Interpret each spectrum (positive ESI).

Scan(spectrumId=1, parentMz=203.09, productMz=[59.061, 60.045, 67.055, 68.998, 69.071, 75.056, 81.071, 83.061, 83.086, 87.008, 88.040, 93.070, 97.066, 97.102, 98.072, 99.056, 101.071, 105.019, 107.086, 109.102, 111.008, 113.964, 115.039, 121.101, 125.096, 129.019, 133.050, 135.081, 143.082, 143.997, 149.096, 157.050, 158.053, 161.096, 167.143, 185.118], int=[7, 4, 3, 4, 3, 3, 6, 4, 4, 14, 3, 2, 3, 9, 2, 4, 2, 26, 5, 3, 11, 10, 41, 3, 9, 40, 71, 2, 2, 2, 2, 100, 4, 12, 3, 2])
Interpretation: Low-mass fragments fit 157.050 C7H9O4+, 133.050 C5H9O4+, 129.019 C5H5O4+, 125.096 C8H13O+, 115.039 C5H7O3+, 105.019 C3H5O4+. No formula scored well. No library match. Eluted at 933 s.

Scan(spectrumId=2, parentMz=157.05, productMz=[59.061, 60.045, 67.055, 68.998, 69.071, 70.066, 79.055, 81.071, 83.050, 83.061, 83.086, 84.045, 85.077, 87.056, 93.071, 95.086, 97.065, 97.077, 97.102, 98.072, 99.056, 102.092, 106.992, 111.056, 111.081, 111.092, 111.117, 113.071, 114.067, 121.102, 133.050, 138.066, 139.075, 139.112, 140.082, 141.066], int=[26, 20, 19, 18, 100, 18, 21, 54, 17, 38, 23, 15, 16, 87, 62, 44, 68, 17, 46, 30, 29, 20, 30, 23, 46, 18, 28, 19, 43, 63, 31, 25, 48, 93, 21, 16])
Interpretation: Low-mass fragments fit 111.056 C5H7N2O+, 99.056 C4H7N2O+, 97.065 C6H9O+. No formula scored well. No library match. Eluted at 926 s.

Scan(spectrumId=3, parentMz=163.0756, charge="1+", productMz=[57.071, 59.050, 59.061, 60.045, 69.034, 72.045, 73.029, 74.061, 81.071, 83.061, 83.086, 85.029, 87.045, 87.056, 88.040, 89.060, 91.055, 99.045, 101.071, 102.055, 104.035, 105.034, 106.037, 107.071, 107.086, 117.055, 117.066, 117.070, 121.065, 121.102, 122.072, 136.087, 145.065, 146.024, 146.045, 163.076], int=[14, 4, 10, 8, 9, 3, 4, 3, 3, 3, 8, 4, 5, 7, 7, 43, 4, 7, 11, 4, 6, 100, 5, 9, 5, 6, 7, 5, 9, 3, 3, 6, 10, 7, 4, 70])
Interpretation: Low-mass fragments fit 121.065 C8H9O+. No formula scored well. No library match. Eluted at 922 s.

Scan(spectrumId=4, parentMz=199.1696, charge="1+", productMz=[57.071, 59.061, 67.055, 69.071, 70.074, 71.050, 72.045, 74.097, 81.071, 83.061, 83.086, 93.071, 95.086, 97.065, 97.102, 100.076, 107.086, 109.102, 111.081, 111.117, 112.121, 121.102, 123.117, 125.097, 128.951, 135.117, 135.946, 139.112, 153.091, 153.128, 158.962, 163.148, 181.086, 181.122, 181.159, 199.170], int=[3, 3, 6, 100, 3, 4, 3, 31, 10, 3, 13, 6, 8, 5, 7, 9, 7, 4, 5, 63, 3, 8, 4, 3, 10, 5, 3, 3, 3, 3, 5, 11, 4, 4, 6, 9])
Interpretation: Low-mass fragments fit 111.117 C8H15+, 97.102 C7H13+, 95.086 C7H11+. No formula scored well. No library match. Eluted at 924 s.

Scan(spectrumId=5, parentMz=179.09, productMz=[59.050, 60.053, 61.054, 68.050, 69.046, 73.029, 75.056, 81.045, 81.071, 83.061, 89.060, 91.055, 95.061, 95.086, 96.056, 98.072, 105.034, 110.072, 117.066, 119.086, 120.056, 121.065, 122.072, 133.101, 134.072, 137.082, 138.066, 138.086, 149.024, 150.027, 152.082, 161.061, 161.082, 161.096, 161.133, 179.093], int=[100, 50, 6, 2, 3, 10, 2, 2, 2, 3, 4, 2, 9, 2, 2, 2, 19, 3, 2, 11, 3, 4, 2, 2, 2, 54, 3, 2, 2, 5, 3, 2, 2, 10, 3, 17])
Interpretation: Low-mass fragments fit 137.082 C6H9N4+, 119.086 C9H11+, 95.061 C5H7N2+. No formula scored well. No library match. Eluted at 914 s.

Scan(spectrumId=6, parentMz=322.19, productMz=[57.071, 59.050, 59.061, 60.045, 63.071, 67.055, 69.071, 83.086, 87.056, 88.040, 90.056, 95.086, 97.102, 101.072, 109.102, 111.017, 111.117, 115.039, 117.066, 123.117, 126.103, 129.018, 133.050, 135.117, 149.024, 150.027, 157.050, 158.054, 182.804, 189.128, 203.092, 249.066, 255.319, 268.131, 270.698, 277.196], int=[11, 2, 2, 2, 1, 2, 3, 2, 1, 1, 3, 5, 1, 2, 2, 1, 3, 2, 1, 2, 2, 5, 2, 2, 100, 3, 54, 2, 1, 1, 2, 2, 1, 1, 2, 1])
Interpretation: Low-mass fragments fit 95.086 C7H11+. No formula scored well. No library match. Eluted at 927 s.

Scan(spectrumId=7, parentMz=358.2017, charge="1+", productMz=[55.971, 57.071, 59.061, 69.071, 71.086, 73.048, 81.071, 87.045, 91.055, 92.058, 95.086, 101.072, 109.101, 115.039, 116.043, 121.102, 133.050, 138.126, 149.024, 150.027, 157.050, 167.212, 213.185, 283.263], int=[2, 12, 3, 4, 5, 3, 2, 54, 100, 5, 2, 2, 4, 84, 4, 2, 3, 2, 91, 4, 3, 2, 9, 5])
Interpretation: Low-mass fragments fit 115.039 C5H7O3+, 91.055 C7H7+. No formula scored well. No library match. Eluted at 925 s.

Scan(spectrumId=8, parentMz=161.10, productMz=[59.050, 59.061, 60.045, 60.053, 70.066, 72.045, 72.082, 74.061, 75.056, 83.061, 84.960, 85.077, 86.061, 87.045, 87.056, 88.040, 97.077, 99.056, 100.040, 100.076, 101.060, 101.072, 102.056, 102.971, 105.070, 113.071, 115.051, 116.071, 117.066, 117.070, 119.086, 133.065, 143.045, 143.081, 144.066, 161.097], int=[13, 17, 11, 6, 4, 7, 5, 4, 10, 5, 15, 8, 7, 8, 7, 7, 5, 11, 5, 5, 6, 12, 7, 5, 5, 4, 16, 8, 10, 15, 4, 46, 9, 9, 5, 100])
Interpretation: No formula scored well. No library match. Eluted at 918 s.

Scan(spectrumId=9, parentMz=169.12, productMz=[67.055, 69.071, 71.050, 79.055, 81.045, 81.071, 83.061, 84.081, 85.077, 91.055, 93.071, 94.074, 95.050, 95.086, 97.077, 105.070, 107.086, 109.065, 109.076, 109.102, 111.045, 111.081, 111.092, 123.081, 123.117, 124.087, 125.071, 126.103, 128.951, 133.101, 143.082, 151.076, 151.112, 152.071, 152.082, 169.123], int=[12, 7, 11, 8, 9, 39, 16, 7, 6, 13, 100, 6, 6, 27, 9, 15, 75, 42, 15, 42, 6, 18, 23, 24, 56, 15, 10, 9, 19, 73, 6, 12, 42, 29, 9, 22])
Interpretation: Low-mass fragments fit 126.103 C6H12N3+, 125.071 C6H9N2O+, 124.087 C6H10N3+, 123.081 C8H11O+, 111.092 C6H11N2+, 111.081 C7H11O+, 109.076 C6H9N2+, 109.065 C7H9O+, 97.077 C5H9N2+, 95.086 C7H11+, 95.050 C6H7O+, 93.071 C7H9+. No formula scored well. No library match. Eluted at 923 s.

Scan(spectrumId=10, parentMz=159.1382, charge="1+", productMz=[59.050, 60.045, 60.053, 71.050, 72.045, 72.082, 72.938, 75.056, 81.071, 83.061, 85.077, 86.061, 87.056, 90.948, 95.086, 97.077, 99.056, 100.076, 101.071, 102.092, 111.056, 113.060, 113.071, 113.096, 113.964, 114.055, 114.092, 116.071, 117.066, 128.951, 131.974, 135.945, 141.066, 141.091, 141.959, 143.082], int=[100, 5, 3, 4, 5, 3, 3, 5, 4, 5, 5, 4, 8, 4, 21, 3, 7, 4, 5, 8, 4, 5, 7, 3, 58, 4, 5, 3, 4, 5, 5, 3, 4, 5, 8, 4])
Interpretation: Low-mass fragments fit 102.092 C5H12NO+, 87.056 C3H7N2O+. No formula scored well. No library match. Eluted at 928 s.

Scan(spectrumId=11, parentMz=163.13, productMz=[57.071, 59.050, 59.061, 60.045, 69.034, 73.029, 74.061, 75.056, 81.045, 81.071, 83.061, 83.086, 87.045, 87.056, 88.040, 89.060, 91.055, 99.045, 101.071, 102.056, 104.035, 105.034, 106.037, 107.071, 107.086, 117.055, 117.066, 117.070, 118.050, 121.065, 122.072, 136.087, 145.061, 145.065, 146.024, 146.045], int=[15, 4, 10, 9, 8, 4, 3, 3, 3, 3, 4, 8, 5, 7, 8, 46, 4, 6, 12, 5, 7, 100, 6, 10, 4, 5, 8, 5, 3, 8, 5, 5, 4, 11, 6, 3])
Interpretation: No formula scored well. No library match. Eluted at 929 s.

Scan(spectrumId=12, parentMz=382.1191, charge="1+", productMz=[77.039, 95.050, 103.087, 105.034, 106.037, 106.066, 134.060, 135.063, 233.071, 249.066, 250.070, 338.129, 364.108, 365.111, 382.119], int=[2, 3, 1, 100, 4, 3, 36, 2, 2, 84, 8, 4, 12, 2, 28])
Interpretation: No formula scored well. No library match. Eluted at 934 s.

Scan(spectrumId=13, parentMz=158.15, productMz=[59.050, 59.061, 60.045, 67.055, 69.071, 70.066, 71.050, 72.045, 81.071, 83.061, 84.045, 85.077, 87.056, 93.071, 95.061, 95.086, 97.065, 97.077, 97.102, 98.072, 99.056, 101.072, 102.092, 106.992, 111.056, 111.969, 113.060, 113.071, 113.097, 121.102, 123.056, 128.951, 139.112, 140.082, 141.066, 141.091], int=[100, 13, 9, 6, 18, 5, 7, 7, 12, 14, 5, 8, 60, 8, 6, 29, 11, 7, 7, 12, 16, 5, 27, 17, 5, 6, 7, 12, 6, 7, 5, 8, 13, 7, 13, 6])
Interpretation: No formula scored well. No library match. Eluted at 930 s.

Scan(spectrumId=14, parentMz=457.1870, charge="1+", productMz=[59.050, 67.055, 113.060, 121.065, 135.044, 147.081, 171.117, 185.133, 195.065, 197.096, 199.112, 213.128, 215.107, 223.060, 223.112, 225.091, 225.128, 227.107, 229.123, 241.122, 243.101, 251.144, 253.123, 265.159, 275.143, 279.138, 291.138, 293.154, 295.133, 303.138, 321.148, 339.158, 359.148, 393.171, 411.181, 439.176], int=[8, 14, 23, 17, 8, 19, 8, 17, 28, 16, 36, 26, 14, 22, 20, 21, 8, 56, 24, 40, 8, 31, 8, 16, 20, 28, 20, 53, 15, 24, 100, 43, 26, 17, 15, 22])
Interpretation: Probably not a sample metabolite as such: calcium adduct ion, CaC16H35NO11+. Eluted at 920 s.

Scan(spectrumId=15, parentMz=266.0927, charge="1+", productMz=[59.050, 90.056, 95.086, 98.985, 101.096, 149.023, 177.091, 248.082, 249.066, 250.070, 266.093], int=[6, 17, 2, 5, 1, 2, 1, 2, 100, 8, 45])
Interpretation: Low-mass fragments fit 90.056 C3H8NO2+, 59.050 C3H7O+. No formula scored well. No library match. Eluted at 932 s.

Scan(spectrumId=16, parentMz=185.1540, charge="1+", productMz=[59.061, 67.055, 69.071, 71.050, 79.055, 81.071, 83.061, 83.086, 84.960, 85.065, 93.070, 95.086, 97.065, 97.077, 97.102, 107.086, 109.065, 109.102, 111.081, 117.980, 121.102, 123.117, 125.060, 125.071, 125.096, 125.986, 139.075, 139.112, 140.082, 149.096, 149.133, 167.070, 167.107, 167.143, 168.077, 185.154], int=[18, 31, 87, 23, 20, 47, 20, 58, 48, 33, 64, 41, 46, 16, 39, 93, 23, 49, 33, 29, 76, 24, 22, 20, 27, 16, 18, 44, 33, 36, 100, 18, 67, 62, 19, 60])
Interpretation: Low-mass fragments fit 167.143 C11H19O+, 139.112 C9H15O+, 125.096 C8H13O+, 123.117 C9H15+, 111.081 C7H11O+, 109.102 C8H13+, 97.102 C7H13+, 97.065 C6H9O+, 95.086 C7H11+. No formula scored well. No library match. Eluted at 924 s.

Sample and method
Organism: Aspergillus terreus
Instrument: Q Exactive
Study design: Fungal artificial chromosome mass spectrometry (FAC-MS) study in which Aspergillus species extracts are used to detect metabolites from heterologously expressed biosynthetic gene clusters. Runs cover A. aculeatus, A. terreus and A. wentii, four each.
Title: FAC-MS A terreus
